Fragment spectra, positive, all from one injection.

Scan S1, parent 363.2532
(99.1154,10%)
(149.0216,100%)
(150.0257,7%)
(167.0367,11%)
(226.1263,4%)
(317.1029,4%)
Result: Ion formula probably C22H35O4+. A better scan would help confirm this. Much of the strong signal is not assigned to this ion. RT 7.0 min.

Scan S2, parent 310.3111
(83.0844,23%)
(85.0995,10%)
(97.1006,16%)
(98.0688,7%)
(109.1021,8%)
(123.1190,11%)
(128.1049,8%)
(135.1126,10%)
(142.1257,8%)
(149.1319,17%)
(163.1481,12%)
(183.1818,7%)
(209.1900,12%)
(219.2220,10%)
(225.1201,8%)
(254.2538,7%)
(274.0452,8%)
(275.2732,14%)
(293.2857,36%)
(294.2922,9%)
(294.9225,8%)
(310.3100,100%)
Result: Composition C20H40NO+; not identified further. RT 7.0 min.

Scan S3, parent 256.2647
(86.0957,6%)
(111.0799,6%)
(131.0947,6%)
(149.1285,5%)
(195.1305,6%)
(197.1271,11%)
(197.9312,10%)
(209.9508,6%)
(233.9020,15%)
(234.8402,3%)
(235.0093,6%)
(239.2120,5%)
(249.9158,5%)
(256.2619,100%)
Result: Ion formula probably C16H34NO+. A better scan would help confirm this. RT 7.1 min.

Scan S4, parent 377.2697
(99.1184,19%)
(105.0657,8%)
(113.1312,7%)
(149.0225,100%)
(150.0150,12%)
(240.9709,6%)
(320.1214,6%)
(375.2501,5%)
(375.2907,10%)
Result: Ion formula probably C23H37O4+. A better scan would help confirm this. RT 7.2 min.
Annotated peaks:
  113.1312 C8H17+
  149.0225 C8H5O3+

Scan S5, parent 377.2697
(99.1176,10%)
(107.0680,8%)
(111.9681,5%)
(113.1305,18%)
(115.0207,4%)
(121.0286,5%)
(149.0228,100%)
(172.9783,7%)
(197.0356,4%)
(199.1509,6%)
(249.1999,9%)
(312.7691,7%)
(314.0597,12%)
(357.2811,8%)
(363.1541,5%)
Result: Ion formula probably C23H37O4+. Class: Benzene and substituted derivatives. RT 7.3 min.
Annotated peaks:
  121.0286 C7H5O2+
  149.0228 C8H5O3+

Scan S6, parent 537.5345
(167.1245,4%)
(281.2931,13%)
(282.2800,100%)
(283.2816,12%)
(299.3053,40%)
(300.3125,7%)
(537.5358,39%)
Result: Composition C34H69N2O2+; not identified further. A better scan would help confirm this. RT 7.4 min.

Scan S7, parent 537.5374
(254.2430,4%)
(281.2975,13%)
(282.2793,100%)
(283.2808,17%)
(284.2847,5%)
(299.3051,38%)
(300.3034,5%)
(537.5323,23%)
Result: Composition C34H69N2O2+; not identified further. A better scan would help confirm this. RT 7.5 min.

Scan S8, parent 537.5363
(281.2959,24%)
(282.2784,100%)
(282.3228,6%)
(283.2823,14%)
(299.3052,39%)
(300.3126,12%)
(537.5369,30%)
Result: [M+H]+ of C34H68N2O2; a weak lead is N-[2-(hexadecanoylamino)ethyl]hexadecanamide, CCCCCCCCCCCCCCCC(=O)NCCNC(=O)CCCCCCCCCCCCCCC or something close to it. Class: Fatty Acyls. A better scan would help confirm this. RT 7.5 min.
Structure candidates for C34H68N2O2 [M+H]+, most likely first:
  N-[2-(hexadecanoylamino)ethyl]hexadecanamide, CCCCCCCCCCCCCCCC(=O)NCCNC(=O)CCCCCCCCCCCCCCC: 0.63
  other: 0.37
Annotated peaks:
  282.2784 C18H36NO+
  299.3052 C18H39N2O+
  537.5369 C34H69N2O2+ precursor

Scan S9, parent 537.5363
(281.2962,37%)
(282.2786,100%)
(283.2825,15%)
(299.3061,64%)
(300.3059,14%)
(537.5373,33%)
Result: Composition C34H69N2O2+; not identified further. A better scan would help confirm this. RT 7.5 min.

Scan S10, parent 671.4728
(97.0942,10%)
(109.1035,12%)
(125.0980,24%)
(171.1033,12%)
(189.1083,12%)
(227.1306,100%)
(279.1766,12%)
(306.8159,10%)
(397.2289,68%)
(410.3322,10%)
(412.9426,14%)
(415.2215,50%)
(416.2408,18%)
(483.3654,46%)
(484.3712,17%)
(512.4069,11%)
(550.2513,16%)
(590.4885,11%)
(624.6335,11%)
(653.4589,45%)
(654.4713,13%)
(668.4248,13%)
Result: Composition C37H67O10+; not identified further. A better scan would help confirm this. Much of the strong signal is not assigned to this ion. RT 7.5 min.

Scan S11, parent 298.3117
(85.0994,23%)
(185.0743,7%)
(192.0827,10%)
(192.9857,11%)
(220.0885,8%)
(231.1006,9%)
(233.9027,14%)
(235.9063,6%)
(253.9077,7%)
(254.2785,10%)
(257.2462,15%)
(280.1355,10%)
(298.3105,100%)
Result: Ion formula probably C19H40NO+. A better scan would help confirm this. RT 7.6 min.

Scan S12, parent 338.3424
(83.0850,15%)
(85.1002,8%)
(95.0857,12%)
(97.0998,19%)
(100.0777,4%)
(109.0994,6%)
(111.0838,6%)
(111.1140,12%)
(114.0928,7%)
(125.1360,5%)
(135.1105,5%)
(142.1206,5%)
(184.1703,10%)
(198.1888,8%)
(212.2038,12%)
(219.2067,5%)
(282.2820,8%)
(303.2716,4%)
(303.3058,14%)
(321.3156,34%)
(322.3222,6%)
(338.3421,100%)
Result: Composition C22H44NO+; not identified further. RT 7.7 min.

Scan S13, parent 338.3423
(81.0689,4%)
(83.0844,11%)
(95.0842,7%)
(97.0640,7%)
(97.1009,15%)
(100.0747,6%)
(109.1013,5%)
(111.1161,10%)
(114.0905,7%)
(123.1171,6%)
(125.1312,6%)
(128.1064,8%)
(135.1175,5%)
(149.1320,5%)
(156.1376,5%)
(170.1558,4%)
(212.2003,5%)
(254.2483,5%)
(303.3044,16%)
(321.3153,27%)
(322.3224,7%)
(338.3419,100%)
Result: Tentatively the lipid FA 22:1 amide (C22H43NO, [M+H]+). RT 7.8 min.
Annotated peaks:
  81.0689 C6H9+
  83.0844 C6H11+
  95.0842 C7H11+
  97.0640 C6H9O+
  97.1009 C7H13+
  100.0747 C5H10NO+
  109.1013 C8H13+
  111.1161 C8H15+
  114.0905 C6H12NO+
  123.1171 C9H15+
  125.1312 C9H17+
  128.1064 C7H14NO+
  149.1320 C11H17+
  156.1376 C9H18NO+
  212.2003 C13H26NO+
  303.3044 C22H39+ (H2O + NH3 lost)
  338.3419 C22H44NO+ precursor

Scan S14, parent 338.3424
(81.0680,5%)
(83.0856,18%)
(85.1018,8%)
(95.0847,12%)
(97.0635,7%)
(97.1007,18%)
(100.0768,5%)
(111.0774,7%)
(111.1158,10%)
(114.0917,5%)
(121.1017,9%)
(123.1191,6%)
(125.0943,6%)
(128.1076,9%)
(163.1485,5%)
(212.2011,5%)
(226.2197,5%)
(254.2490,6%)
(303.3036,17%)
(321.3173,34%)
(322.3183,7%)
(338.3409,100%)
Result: Composition C22H44NO+; not identified further. A better scan would help confirm this. RT 7.8 min.

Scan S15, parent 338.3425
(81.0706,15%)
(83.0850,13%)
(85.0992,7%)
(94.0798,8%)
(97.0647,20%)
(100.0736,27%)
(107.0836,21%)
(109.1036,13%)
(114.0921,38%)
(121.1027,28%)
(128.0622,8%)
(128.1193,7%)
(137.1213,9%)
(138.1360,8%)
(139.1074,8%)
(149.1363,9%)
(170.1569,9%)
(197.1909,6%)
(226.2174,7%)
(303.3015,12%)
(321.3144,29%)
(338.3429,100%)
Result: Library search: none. No formula scored well. Mass differences fit NH3 to 321.3144. Low-mass fragments fit 97.0647 C6H9O+, 83.0850 C6H11+. RT 7.8 min.

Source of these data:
Species named by the depositors: Homo sapiens
Mass spectrometer: maXis
Study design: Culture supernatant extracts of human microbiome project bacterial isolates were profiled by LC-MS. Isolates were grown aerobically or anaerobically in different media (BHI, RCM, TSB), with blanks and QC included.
Sample: strain: Clostridium orbiscindens 1 3 50AFAA; method: C18 reverse phase, positive ESI, maXis Impact HD; setting: anaerobic; extract: SPE, 100% methanol elution; medium: reinforced clostridial medium; material: culture supernatant
Study: HMP cultures full set
